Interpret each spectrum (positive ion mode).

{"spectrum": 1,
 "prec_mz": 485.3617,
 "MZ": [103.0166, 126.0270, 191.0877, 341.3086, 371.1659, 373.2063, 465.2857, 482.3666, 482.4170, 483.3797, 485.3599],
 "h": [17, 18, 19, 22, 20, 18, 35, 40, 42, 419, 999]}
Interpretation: Composition C29H50NaO4+; not identified further. Another ion of the same compound would help confirm this. Retention 10.0 min.

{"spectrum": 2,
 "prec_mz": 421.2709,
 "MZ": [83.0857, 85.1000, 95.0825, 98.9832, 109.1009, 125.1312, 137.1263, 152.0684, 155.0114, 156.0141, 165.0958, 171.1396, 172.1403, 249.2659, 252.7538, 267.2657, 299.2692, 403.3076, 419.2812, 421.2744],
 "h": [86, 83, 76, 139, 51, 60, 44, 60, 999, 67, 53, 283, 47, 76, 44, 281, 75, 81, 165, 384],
 "annotation": ["C6H11+", "", "", "H4O4P+", "C8H13+", "", "", "", "C3H8O5P+", "", "", "", "", "", "", "", "", "", "", "precursor"]}
Interpretation: Likely formula C21H41O6P ([M+H]+, ion C21H42O6P+). A better scan would help confirm this. Retention 10.0 min.

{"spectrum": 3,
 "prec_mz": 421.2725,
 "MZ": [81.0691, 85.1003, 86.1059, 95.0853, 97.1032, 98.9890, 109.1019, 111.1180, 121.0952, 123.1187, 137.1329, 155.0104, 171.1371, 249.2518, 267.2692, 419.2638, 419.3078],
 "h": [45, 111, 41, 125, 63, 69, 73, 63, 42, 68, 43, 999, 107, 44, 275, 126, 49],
 "annotation": ["C6H9+", "C6H13+", "", "C7H11+", "", "", "C8H13+", "C8H15+", "", "", "C10H17+", "C3H8O5P+", "C10H19O2+", "", "C18H35O+", "", ""]}
Interpretation: Best ion formula, uncertain: C21H42O6P+. Retention 10.0 min.

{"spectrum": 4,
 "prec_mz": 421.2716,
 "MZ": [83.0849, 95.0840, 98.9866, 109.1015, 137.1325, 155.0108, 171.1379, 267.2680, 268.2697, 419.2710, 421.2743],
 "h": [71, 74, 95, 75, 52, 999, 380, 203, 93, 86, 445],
 "annotation": ["C6H11+", "", "", "C8H13+", "C10H17+", "C3H8O5P+", "C10H19O2+", "C18H35O+", "", "", ""]}
Interpretation: Best ion formula, uncertain: C21H42O6P+. Retention 10.0 min.
Possible structures for C21H41O6P [M+H]+ (probability): 20% CPA(18:0/0:0), CCCCCCCCCCCCCCCCCC(=O)OCC1COP(=O)(O)O1; 6% CCCCCCCC=CCCCCCCCCC1OCC(COP(=O)(O)O)O1; 74% something else

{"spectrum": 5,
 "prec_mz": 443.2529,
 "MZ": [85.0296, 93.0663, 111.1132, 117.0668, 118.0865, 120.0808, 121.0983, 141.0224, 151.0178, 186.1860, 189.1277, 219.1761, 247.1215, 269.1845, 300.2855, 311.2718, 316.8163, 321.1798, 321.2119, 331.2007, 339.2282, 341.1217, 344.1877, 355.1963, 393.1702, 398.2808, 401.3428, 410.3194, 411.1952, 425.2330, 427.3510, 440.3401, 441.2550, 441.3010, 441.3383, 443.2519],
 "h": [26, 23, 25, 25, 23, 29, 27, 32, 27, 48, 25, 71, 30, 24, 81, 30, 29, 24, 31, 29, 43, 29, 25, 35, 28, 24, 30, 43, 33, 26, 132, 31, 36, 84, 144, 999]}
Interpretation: Small ions: 120.0808 C8H10N+, 118.0865 C5H12NO2+, 85.0296 C4H5O2+. Possible markers: 120.0808 (phenylalanine immonium). Retention 10.0 min.

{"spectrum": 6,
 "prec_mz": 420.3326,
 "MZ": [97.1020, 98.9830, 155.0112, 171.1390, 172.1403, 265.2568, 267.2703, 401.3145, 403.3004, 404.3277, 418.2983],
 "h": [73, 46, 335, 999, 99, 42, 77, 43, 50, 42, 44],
 "annotation": ["C7H13+", "", "", "C10H19O2+", "", "", "C18H35O+", "", "", "", ""]}
Interpretation: Best ion formula, uncertain: C22H46NO6+. A better scan would help confirm this. Retention 9.9 min.

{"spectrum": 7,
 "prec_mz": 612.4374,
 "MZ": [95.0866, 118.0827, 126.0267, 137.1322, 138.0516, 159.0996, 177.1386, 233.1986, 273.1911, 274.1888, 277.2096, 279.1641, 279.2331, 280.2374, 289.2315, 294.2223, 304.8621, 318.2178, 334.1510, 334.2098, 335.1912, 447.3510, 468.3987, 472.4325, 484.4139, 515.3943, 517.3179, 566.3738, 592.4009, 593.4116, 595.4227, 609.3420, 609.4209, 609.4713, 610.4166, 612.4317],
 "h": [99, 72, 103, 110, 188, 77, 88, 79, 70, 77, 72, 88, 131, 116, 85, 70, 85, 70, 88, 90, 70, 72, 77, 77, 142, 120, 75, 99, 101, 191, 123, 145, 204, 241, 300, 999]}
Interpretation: Small ions: 137.1322 C10H17+, 95.0866 C7H11+. Retention 9.9 min.

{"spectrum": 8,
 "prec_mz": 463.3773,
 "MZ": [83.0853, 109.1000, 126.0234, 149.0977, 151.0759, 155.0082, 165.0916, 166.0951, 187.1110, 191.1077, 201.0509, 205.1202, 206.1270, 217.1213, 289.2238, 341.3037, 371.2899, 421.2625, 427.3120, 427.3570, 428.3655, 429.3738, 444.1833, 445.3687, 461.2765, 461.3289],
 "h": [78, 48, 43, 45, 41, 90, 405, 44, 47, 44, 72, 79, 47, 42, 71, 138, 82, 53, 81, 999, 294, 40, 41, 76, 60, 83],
 "annotation": ["C6H11+", "", "", "", "C9H11O2+", "", "C10H13O2+", "", "C13H15O+", "C12H15O2+", "", "", "", "C14H17O2+", "", "C21H41O3+", "", "", "", "C29H47O2+ loss of 2 H2O", "C29H48O2+•", "", "", "C29H49O3+ loss of H2O", "", ""]}
Interpretation: [M+H]+ of C29H50O4; a weak lead is Cc1c(C)c2c(c(C)c1O)CCC(C)(CCCC(C)CCCC(C)(O)CCCC(C)(C)O)O2 or something close to it. Retention 10.0 min.
Possible structures for C29H50O4 [M+H]+ (probability): 37% Cc1c(C)c2c(c(C)c1O)CCC(C)(CCCC(C)CCCC(C)(O)CCCC(C)(C)O)O2; 10% CC1=C(C)C(=O)C(CCC(C)(O)CCCC(C)CCCC(C)CCCC(C)(C)O)=C(C)C1=O; 9% Cc1c(C)c2c(c(C)c1O)CCC(C)(CCCC(C)CC(O)CC(C)CCCC(C)(C)O)O2; 4% Cc1c(C)c2c(c(C)c1O)CC(O)C(C)(CCCC(C)CCCC(C)CCCC(C)CO)O2 (in silico); 40% something else

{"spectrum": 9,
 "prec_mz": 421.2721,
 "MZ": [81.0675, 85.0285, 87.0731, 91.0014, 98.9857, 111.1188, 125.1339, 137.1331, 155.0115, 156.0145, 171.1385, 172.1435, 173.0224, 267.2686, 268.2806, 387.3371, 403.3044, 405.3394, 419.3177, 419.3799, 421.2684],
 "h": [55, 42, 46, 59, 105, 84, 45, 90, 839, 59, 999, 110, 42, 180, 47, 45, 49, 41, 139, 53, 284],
 "annotation": ["", "C4H5O2+", "", "", "", "", "", "C10H17+", "C3H8O5P+", "", "C10H19O2+", "", "", "C18H35O+", "", "", "", "", "", "", "precursor"]}
Interpretation: Likely formula C21H41O6P ([M+H]+, ion C21H42O6P+). A better scan would help confirm this. Retention 9.9 min.

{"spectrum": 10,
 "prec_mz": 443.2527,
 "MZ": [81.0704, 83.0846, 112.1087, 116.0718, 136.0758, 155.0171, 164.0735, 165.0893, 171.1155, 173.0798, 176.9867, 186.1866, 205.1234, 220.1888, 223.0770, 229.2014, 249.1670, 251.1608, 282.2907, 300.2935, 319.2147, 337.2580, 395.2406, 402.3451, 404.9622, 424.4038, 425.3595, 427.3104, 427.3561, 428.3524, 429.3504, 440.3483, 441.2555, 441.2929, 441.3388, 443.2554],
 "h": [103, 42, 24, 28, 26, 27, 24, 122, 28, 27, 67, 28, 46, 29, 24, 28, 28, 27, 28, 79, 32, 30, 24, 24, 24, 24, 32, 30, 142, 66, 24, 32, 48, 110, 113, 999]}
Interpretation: Small ions: 116.0718 C5H10NO2+, 83.0846 C6H11+, 81.0704 C6H9+. Retention 10.0 min.

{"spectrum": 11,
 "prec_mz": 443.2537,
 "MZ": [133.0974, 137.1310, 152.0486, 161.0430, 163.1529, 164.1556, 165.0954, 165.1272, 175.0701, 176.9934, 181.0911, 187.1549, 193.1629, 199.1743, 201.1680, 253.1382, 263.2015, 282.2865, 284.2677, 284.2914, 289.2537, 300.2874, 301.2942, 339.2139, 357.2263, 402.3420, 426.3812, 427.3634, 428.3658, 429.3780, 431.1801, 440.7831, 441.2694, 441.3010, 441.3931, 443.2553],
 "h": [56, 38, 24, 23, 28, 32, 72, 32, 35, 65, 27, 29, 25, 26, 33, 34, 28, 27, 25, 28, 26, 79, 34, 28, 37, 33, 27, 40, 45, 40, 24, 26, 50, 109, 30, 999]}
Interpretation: Best ion formula, uncertain: C21H41NaO6P+. Another ion of the same compound would help confirm this. Retention 10.0 min.

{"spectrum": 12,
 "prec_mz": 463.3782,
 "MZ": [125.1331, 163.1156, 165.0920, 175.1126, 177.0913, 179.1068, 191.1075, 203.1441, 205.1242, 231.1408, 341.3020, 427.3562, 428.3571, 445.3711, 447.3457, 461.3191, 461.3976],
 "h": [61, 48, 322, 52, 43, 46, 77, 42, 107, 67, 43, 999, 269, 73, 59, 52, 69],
 "annotation": ["C9H17+", "", "C10H13O2+", "C12H15O+", "C11H13O2+", "C11H15O2+", "C12H15O2+", "C14H19O+", "", "", "", "C29H47O2+ loss of 2 H2O", "", "C29H49O3+ loss of H2O", "C28H47O4+ loss of CH4", "", ""]}
Interpretation: [M+H]+ of C29H50O4; a weak lead is Cc1c(C)c2c(c(C)c1O)CCC(C)(CCCC(C)CCCC(C)(O)CCCC(C)(C)O)O2 or something close to it. Likely class: Prenol lipids. Retention 10.0 min.
Possible structures for C29H50O4 [M+H]+ (probability): 37% Cc1c(C)c2c(c(C)c1O)CCC(C)(CCCC(C)CCCC(C)(O)CCCC(C)(C)O)O2; 10% CC1=C(C)C(=O)C(CCC(C)(O)CCCC(C)CCCC(C)CCCC(C)(C)O)=C(C)C1=O; 9% Cc1c(C)c2c(c(C)c1O)CCC(C)(CCCC(C)CC(O)CC(C)CCCC(C)(C)O)O2; 4% Cc1c(C)c2c(c(C)c1O)CC(O)C(C)(CCCC(C)CCCC(C)CCCC(C)CO)O2 (in silico); 40% something else

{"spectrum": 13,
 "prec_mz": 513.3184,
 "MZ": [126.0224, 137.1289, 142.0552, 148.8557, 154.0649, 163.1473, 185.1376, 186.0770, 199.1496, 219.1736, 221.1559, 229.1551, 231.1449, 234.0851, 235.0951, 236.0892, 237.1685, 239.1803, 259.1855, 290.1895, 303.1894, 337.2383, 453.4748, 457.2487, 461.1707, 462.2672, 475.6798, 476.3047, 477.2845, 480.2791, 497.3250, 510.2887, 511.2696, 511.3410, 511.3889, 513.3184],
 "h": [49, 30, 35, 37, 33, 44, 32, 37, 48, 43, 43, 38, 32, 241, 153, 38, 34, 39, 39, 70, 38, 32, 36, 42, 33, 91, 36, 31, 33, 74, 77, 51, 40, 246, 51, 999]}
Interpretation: Best ion formula, uncertain: C29H46NaO6+. A better scan would help confirm this. Retention 10.0 min.

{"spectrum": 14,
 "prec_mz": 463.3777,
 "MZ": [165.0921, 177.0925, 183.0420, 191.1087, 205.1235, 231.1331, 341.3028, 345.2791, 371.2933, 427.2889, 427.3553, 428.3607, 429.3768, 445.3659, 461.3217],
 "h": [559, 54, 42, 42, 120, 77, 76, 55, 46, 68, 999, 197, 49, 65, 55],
 "annotation": ["C10H13O2+", "", "", "", "C13H17O2+", "", "", "C23H37O2+", "", "", "C29H47O2+ loss of 2 H2O", "", "", "C29H49O3+ loss of H2O", ""]}
Interpretation: [M+H]+ of C29H50O4; a weak lead is Cc1c(C)c2c(c(C)c1O)CCC(C)(CCCC(C)CCCC(C)(O)CCCC(C)(C)O)O2 or something close to it. Retention 10.0 min.
Possible structures for C29H50O4 [M+H]+ (probability): 37% Cc1c(C)c2c(c(C)c1O)CCC(C)(CCCC(C)CCCC(C)(O)CCCC(C)(C)O)O2; 10% CC1=C(C)C(=O)C(CCC(C)(O)CCCC(C)CCCC(C)CCCC(C)(C)O)=C(C)C1=O; 9% Cc1c(C)c2c(c(C)c1O)CCC(C)(CCCC(C)CC(O)CC(C)CCCC(C)(C)O)O2; 4% Cc1c(C)c2c(c(C)c1O)CC(O)C(C)(CCCC(C)CCCC(C)CCCC(C)CO)O2 (in silico); 40% something else

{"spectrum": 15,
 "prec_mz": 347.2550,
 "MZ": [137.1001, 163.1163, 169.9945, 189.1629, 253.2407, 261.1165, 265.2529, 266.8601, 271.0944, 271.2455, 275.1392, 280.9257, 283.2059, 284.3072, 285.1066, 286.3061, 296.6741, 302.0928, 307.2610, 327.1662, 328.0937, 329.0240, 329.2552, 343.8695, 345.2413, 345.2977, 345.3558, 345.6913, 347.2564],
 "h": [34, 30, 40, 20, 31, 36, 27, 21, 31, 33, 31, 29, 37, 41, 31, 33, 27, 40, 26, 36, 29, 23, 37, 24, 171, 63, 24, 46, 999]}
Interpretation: Best ion formula, uncertain: C20H36NaO3+. A better scan would help confirm this. Retention 10.0 min.

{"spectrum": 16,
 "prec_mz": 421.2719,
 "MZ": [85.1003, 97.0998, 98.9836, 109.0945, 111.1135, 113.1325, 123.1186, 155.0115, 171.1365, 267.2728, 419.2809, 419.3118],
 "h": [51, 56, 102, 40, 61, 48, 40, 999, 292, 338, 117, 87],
 "annotation": ["C6H13+", "", "H4O4P+", "", "", "C8H17+", "", "C3H8O5P+", "", "", "", ""]}
Interpretation: Best ion formula, uncertain: C21H42O6P+. Retention 10.0 min.
Possible structures for C21H41O6P [M+H]+ (probability): 21% CPA(18:0/0:0), CCCCCCCCCCCCCCCCCC(=O)OCC1COP(=O)(O)O1; 7% CCCCCCCC=CCCCCCCCCC1OCC(COP(=O)(O)O)O1; 3% CCCCCCCCC=CCCCCCCCC1OCC(COP(=O)(O)O)O1; 69% something else

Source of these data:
Sample origin: Mus musculus
Acquired on: maXis
Preparation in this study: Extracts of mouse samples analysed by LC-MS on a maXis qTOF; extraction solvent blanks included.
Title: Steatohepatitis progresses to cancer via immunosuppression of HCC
